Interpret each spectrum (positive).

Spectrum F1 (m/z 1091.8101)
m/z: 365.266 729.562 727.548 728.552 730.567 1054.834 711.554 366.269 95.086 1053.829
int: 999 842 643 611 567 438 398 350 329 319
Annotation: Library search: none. Formula: undetermined. Fragments with one fitting formula: 95.086 C7H11+. Eluted at 634 s.

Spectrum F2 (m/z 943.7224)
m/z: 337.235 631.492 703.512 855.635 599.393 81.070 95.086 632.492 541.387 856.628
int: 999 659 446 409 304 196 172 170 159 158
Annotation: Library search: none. Formula: undetermined. Fragments with one fitting formula: 95.086 C7H11+, 81.070 C6H9+. Eluted at 636 s.

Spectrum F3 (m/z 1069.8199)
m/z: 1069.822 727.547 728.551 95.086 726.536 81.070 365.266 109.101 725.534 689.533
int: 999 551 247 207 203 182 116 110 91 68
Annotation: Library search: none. Formula: undetermined. Fragments with one fitting formula: 109.101 C8H13+, 95.086 C7H11+, 81.070 C6H9+. Eluted at 635 s.

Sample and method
Source: Euphorbiaceae
Acquired on: Q-Exactive Plus
Preparation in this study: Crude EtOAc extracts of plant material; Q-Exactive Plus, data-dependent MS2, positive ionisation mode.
Method: Q-Exactive Plus, ddMS2, positive mode
Extract: ethyl acetate
Material: plant crude extract
Setting: New Caledonia
Dataset: New Caledonian Euphorbiaceae part1
Tags: euphorbiaceae, new-caledonia
